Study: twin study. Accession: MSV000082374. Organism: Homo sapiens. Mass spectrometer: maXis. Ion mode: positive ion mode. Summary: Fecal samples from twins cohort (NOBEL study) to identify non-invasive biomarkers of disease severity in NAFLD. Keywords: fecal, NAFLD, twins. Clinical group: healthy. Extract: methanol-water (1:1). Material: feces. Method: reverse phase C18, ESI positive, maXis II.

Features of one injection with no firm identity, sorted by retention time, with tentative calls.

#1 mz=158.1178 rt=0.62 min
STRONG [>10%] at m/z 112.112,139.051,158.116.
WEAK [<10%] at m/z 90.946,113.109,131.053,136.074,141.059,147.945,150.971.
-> Ion formula probably C8H16NO2+.
Peak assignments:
- m/z 158.116 C8H16NO2+ precursor
- m/z 112.112 C7H14N+ loss of CH2O2

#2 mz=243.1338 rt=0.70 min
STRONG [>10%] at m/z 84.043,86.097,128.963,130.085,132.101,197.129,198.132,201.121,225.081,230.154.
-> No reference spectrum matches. Formula: undetermined. Neutral losses: CH2O2 to 197.129. By mass alone: 86.097 C5H12N+, 84.043 C4H6NO+.

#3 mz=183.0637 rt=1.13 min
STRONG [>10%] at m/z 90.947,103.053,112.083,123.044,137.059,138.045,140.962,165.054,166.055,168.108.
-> Tentatively 3,5-Dihydroxyphenylpropionoic acid, O=C(O)CCc1cc(O)cc(O)c1 (C9H10O4, [M+H]+). This scan alone may not settle the call.
Peak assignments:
- m/z 165.054 C9H9O3+ loss of H2O
- m/z 137.059 C8H9O2+ loss of CH2O2
- m/z 123.044 C7H7O2+ loss of C2H4O2
- m/z 103.053 C8H7+ loss of CH4O4
Ranked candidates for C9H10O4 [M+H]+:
- 3,5-Dihydroxyphenylpropionoic acid, O=C(O)CCc1cc(O)cc(O)c1 (0.56)
- other (0.44)

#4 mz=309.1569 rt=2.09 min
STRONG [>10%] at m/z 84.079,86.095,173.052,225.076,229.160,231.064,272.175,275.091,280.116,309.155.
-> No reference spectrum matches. Formula: undetermined. By mass alone: 86.095 C5H12N+.

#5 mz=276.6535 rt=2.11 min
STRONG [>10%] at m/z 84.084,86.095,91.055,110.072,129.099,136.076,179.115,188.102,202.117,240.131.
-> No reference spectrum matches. Formula: undetermined.

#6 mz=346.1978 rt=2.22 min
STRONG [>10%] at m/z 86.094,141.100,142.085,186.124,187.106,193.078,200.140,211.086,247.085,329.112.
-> Ion formula C15H28N3O6+; adduct and structure open. This scan alone may not settle the call. Much of the strong signal is not assigned to this ion.

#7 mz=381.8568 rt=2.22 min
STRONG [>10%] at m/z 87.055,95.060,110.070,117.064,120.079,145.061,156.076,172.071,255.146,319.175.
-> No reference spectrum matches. Formula: undetermined. By mass alone: 120.079 C8H10N+, 110.070 C5H8N3+, 95.060 C5H7N2+, 87.055 C3H7N2O+.

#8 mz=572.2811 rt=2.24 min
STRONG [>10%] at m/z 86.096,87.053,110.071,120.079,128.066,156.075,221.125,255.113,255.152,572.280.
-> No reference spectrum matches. Formula: undetermined. By mass alone: 156.075 C6H10N3O2+, 86.096 C5H12N+.
